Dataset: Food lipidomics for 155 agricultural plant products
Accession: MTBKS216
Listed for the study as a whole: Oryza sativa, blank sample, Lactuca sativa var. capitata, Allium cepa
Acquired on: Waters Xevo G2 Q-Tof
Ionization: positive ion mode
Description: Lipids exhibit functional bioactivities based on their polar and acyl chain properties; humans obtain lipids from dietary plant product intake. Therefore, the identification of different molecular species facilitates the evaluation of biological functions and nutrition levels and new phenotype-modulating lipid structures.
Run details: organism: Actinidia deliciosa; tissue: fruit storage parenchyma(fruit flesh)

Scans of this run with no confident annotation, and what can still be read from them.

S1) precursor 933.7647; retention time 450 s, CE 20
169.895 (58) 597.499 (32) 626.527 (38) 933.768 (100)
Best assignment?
Ion formula C59H101N2O6+; adduct and structure open. Another ion of the same compound would help confirm this. Estimated probability 0.92.
Peaks:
933.768 C59H101N2O6+ precursor
626.527 C44H68NO+

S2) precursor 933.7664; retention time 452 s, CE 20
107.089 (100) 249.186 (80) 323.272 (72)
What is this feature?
Ion formula C59H101N2O6+; adduct and structure open. Another ion of the same compound would help confirm this. Estimated probability 0.96.
Peaks:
249.186 C16H25O2+

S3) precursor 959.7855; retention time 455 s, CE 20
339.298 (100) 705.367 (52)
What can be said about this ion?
Tentative composition C61H103N2O6+. Another ion of the same compound would help confirm this. Estimated probability 0.87.
Peaks:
339.298 C20H39N2O2+

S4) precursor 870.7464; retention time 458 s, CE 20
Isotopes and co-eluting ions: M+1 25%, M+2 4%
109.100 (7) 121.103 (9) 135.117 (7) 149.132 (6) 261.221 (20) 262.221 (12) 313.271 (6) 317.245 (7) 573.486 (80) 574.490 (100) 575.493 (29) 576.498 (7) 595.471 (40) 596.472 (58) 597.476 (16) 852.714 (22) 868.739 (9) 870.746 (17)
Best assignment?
Tentative composition C55H98NO6+. Likely class: Glycerolipids. The selected precursor is its M+2 isotope peak. Estimated probability 0.86.

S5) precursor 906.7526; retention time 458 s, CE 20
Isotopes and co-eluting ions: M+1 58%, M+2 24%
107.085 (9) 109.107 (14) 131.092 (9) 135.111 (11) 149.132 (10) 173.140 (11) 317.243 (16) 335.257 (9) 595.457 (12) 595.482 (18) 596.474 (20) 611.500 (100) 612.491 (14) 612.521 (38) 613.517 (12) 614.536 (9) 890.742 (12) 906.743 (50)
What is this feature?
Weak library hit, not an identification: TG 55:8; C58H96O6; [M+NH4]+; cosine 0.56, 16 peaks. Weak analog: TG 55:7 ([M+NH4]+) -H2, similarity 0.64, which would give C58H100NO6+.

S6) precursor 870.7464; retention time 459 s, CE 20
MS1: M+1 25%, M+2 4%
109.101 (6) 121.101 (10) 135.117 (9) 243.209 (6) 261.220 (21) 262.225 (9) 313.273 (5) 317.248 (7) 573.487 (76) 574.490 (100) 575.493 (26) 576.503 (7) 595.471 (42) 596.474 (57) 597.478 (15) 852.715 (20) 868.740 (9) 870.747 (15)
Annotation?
Tentative composition C55H98NO6+.

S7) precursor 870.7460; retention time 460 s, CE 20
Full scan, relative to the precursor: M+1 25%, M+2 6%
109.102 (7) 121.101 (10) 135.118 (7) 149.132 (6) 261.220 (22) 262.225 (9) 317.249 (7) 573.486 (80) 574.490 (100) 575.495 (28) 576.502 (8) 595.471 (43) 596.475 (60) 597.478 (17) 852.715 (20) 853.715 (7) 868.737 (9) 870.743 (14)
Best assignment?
Tentative composition C55H98NO6+. Likely class: Glycerolipids. The selected precursor is its M+2 isotope peak. Estimated probability 0.87.

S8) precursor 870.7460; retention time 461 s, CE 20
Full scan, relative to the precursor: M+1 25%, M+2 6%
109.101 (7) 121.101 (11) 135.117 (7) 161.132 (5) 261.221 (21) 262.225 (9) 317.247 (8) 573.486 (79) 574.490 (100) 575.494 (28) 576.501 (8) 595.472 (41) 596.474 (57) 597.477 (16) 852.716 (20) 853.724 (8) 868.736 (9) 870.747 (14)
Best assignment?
Tentative composition C55H98NO6+.
